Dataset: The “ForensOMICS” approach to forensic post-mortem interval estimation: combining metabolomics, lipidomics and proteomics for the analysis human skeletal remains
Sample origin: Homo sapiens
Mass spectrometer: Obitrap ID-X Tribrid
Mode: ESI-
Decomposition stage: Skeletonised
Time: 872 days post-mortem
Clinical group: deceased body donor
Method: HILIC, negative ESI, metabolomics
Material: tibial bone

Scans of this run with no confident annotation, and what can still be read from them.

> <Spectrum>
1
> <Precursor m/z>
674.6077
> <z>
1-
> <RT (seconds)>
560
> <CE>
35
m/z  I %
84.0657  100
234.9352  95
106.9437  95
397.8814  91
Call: Likely inorganic or metal-containing ion.

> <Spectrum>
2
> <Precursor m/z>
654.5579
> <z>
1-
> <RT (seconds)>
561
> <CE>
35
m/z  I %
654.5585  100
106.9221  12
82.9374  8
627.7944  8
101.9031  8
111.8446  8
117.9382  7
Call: Likely inorganic or metal-containing ion.

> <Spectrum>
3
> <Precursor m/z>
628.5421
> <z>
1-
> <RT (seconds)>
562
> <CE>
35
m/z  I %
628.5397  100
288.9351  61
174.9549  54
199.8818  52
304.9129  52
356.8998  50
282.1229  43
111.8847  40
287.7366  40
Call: Likely inorganic or metal-containing ion.

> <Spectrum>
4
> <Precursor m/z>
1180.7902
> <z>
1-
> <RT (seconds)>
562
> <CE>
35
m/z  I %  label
1134.7843  100  C60H112NO18- (loss of CH2O2)
174.9552  31
310.9291  21
770.5261  19  C38H76NO14-
733.8428  18
810.8813  18
415.8292  17
691.3480  16  C33H55O15-
265.2551  15  C18H33O-
219.0874  15  C9H15O6-
Call: Ion formula probably C61H114NO20-.

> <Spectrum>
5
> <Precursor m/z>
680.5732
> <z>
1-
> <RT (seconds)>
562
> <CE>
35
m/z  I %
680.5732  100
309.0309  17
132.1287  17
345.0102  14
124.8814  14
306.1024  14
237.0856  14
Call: Likely inorganic or metal-containing ion. A better scan would help confirm this.

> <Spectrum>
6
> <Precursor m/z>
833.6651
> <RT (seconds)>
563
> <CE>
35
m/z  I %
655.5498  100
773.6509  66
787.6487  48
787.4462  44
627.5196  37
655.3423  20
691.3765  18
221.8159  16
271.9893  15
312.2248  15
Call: Ion formula probably C46H94N2O8P-. A better scan would help confirm this.

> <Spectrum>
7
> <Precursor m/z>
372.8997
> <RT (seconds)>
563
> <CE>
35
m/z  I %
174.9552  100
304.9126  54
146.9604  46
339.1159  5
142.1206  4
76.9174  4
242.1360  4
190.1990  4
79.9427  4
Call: Likely inorganic or metal-containing ion.

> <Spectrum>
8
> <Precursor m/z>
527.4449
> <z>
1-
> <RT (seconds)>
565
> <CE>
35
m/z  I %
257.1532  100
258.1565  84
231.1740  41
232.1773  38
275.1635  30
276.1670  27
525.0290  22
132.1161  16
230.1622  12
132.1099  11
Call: C35H59O3-; most likely C35H60O3 as [M-H]-. No structure assigned. Some main peaks are unassigned, so the spectrum may be mixed.

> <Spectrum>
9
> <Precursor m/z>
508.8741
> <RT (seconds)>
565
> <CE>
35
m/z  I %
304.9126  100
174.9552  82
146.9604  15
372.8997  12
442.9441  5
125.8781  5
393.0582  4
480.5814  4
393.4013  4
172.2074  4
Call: Likely inorganic or metal-containing ion.

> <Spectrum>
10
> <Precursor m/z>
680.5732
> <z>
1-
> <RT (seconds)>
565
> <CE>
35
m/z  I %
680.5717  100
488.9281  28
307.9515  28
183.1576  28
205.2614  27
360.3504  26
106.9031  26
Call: Likely inorganic or metal-containing ion. A better scan would help confirm this.

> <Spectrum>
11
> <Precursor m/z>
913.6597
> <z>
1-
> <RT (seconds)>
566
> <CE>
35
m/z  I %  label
867.6003  100  C47H89NaO10P- (loss of CH6N2)
777.5415  27
112.9850  22  C2H2NaO4-
785.6536  13
224.0165  9
310.6624  9
166.9795  8
259.1080  8
137.9600  6  CHNO5P-
Call: Ion formula probably C48H95N2NaO10P-. Another ion of the same compound would help confirm this.

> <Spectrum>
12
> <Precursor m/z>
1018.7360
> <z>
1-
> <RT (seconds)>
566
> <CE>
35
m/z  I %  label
972.7303  100  C54H102NO13- (loss of CH2O2)
274.0047  23  C5H8NO12-
239.0000  21
106.9677  21
204.9265  18
179.0182  18  C5H7O7-
131.9760  17
160.9220  17
106.9632  16
Call: Ion formula probably C55H104NO15-.

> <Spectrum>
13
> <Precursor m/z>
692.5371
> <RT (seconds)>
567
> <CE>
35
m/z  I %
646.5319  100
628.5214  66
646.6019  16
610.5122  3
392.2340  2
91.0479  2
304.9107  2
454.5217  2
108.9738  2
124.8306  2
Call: Likely inorganic or metal-containing ion. The spectrum may be mixed.

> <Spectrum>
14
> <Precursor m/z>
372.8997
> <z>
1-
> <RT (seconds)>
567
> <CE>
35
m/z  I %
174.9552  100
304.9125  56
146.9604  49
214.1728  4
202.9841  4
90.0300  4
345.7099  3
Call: Likely inorganic or metal-containing ion.

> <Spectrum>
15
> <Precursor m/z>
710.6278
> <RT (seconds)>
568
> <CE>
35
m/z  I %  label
664.6274  100  C42H82NO4- (loss of CH2O2)
408.3849  16  C26H50NO2-
654.9624  7
530.8246  7
365.3448  7
443.9294  7
354.7446  7
267.2330  7  C17H31O2-
174.9561  7
239.1485  6  C10H23O6-
Call: C43H84NO6-; most likely C42H83NO4 as [M+HCOO]-. No structure assigned. Likely class: Sphingolipids.

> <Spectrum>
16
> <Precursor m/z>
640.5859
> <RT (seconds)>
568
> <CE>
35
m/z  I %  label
594.5812  100  C38H76NO3- (loss of CH2O2)
336.3253  16  C22H42NO-
164.9262  14
562.5507  13  C37H72NO2- (loss of C2H6O3)
228.2450  12
545.9285  11
296.6742  10
91.1036  10
372.1963  10
100.9983  10
Call: Ion formula probably C39H78NO5-. Likely class: Sphingolipids.

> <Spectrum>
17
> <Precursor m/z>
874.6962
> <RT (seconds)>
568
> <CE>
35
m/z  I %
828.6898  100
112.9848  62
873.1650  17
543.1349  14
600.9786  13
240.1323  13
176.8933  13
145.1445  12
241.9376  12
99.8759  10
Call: Ion formula probably C49H96NO11-. A better scan would help confirm this. Some main peaks are unassigned, so the spectrum may be mixed. The spectrum may be mixed.

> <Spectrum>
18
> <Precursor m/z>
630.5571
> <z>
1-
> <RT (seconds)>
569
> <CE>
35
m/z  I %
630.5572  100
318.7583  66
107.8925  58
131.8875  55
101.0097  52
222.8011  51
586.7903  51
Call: Likely inorganic or metal-containing ion.

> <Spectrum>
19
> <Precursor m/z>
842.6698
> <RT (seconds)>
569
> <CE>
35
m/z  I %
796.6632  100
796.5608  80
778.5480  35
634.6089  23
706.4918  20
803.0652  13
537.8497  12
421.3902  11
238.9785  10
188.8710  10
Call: The ion is C48H92NO10-. Some main peaks are unassigned, so the spectrum may be mixed.

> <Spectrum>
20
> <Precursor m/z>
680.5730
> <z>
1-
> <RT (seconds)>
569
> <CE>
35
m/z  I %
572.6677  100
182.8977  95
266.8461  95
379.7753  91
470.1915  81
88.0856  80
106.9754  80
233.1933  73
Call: Likely inorganic or metal-containing ion.

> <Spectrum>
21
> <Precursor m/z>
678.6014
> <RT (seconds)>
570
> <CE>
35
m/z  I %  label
632.5962  100  C41H78NO3- (loss of CH2O2)
259.8409  20
528.2060  19
288.7693  18
338.2377  18
629.8291  17
244.2165  16
98.1336  15
Call: Ion formula probably C42H80NO5-.

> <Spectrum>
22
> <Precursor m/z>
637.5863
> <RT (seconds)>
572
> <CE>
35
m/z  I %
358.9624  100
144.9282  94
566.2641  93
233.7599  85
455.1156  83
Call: Likely inorganic or metal-containing ion.

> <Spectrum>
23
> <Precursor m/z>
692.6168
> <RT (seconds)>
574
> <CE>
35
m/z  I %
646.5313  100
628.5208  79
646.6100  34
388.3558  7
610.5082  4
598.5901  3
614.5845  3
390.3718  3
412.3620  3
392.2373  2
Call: The ion is C43H82NO5-. Some main peaks are unassigned, so the spectrum may be mixed.

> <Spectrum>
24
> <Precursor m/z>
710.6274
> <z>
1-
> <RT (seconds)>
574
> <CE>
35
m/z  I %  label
664.6275  100  C42H82NO4- (loss of CH2O2)
392.3905  11  C26H50NO-
408.3851  10  C26H50NO2-
420.3867  9  C27H50NO2-
634.6177  6  C41H80NO3- (loss of C2H4O3)
267.2329  5  C17H31O2-
366.3732  5  C24H48NO-
365.3428  4  C24H45O2-
618.6617  3
553.8887  3
Call: A weak lead: Cer 42:1;O3, C42H83NO4, [M+HCOO]-.

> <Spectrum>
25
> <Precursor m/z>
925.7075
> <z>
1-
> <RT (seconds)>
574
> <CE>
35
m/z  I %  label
281.2470  100  C18H33O2-
925.7062  54  precursor
879.7026  53  C56H95O7- (loss of CH2O2)
857.7194  43
293.2112  26  C18H29O3-
311.2205  25  C18H31O4-
575.4633  22  C36H63O5-
705.4938  16  C41H69O9-
819.5765  13
427.1373  9
Call: Ion formula probably C57H97O9-. Another ion of the same compound would help confirm this.

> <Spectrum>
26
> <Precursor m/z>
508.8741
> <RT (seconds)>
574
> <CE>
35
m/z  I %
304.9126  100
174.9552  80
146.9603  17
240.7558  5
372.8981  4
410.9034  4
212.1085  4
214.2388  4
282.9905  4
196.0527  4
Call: Likely inorganic or metal-containing ion. The spectrum may be mixed.

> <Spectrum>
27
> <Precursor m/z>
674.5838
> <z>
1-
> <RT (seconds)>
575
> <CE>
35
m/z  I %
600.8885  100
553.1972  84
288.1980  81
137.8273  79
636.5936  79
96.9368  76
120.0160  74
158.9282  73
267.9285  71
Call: Likely inorganic or metal-containing ion.

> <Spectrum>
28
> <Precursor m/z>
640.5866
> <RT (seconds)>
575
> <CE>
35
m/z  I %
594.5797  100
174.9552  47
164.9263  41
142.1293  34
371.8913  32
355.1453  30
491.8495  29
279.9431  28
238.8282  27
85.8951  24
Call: Ion formula probably C39H78NO5-. Some main peaks are unassigned, so the spectrum may be mixed.

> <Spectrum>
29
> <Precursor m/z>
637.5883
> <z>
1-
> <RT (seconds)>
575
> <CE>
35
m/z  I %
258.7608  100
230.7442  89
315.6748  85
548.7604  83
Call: Likely inorganic or metal-containing ion.

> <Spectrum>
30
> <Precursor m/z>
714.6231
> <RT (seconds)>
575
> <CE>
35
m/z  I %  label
668.6221  100  C41H82NO5- (loss of CH2O2)
668.4173  28
578.3657  20
240.2855  12
376.8639  10
123.8755  9
Call: A weak lead: Cer 41:0;O4, C41H83NO5, [M+HCOO]-.
